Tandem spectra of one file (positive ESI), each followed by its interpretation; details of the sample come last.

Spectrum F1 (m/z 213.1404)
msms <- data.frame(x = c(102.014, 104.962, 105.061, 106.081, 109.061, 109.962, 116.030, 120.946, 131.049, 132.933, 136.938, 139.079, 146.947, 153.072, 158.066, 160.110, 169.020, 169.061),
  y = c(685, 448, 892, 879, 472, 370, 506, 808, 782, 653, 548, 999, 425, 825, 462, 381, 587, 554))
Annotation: Unknown. Retention time: 1211 s.

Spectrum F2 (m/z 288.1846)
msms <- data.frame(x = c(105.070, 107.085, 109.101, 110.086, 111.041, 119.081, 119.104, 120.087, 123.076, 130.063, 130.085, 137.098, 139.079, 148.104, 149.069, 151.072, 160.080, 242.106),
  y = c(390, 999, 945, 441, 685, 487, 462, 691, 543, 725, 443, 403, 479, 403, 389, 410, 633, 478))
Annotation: By mass alone: 107.085 C8H11+. Retention time: 1223 s.

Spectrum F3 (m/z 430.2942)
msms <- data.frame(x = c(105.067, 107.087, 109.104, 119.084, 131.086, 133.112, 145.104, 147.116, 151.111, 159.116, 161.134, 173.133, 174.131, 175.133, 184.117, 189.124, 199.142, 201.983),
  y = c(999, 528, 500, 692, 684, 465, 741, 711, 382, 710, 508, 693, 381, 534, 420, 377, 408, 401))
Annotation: Best ion formula, uncertain: C26H40NO4+. Much of the strong signal is not assigned to this ion. Retention time: 1238 s.

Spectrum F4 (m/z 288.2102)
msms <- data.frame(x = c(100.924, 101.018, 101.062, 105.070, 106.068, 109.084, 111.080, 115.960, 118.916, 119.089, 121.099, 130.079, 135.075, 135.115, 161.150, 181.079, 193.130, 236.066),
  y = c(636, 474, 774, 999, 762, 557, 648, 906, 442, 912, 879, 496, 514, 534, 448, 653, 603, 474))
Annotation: Unknown. Retention time: 1218 s.

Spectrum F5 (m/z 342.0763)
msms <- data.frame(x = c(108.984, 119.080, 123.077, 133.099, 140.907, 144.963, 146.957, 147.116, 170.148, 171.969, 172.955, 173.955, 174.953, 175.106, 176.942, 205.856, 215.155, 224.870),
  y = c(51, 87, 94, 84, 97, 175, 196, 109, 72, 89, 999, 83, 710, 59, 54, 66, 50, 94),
  label = c(NA, NA, NA, NA, NA, NA, NA, "C11H15+", NA, NA, "C7H3Cl2O+", NA, NA, NA, NA, NA, NA, NA))
Annotation: Best ion formula, uncertain: C15H18Cl2N3O2+. Estimated probability 0.75. Retention time: 1201 s.

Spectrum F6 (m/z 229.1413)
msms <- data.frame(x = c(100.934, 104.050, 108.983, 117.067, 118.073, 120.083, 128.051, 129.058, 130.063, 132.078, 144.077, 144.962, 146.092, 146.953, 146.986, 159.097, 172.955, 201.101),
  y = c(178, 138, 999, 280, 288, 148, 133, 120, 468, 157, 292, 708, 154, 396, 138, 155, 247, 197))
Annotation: By mass alone: 104.050 C7H6N+. Retention time: 1187 s.

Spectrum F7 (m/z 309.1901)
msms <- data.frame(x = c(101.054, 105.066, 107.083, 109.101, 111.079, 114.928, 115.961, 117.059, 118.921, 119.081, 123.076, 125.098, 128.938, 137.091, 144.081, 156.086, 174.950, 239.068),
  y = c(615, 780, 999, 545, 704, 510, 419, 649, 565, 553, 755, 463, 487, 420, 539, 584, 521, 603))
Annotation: By mass alone: 144.081 C10H10N+, 119.081 C4H11N2O2+, 109.101 C8H13+. Retention time: 1221 s.

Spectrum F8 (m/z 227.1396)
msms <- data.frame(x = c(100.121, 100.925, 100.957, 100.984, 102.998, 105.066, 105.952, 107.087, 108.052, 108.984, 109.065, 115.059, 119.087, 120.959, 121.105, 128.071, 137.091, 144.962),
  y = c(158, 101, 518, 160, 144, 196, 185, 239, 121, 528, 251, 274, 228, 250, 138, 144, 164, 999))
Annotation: By mass alone: 107.087 C8H11+, 105.066 C3H9N2O2+. Retention time: 1185 s.

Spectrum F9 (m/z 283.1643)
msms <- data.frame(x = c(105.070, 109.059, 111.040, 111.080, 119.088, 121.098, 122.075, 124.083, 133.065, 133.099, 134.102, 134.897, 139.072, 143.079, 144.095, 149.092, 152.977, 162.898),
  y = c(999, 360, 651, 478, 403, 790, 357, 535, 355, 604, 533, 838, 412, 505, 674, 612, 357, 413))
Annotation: By mass alone: 105.070 C8H9+. Retention time: 1219 s.

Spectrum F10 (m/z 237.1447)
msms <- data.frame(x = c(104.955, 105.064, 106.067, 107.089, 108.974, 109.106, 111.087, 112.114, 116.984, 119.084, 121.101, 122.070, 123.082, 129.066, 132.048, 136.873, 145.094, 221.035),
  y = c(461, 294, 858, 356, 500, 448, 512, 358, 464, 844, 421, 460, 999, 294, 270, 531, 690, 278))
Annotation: No confident match or formula. Retention time: 1217 s.

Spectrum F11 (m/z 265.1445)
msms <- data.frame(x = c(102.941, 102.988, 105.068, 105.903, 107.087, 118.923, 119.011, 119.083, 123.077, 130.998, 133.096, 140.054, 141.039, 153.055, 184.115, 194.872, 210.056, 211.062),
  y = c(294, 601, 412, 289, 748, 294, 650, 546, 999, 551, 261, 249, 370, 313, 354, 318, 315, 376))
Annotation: C15H21O4+; most likely C15H20O4 as [M+H]+. No structure assigned. Much of the strong signal is not assigned to this ion. Retention time: 1213 s.

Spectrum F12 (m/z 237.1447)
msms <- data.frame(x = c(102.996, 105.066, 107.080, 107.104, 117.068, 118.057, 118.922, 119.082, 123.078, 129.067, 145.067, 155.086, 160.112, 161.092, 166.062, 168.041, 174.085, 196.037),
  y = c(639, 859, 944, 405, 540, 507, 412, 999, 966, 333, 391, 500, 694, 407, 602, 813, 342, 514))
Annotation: By mass alone: 161.092 C6H13N2O3+, 107.080 C3H11N2O2+. Retention time: 1186 s.

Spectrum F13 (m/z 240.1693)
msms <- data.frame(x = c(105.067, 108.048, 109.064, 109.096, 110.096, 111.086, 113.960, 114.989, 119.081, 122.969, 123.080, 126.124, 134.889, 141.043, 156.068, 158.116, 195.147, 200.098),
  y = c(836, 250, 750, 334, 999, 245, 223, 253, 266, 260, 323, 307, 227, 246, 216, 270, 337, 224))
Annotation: Precursor loses CH3NO to 195.147. Retention time: 1214 s.

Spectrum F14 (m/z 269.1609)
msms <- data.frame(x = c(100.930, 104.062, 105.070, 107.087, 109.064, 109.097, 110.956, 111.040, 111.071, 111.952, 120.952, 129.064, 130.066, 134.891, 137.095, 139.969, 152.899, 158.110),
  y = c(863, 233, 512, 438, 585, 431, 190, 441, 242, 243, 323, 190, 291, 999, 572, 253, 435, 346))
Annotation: By mass alone: 105.070 C8H9+. Retention time: 1210 s.

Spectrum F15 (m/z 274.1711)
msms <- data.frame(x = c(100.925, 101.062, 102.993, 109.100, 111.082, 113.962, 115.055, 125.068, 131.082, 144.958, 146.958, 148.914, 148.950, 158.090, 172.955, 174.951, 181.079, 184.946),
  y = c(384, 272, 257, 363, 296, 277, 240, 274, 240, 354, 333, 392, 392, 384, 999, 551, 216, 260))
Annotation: Unassigned. Retention time: 1232 s.

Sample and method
Listed for the study as a whole: rat, mouse
Instrument: 6530 QTOF/MS
Preparation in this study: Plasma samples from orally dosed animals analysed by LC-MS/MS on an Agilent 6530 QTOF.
Run details: material: plasma; time: 4 h
Title: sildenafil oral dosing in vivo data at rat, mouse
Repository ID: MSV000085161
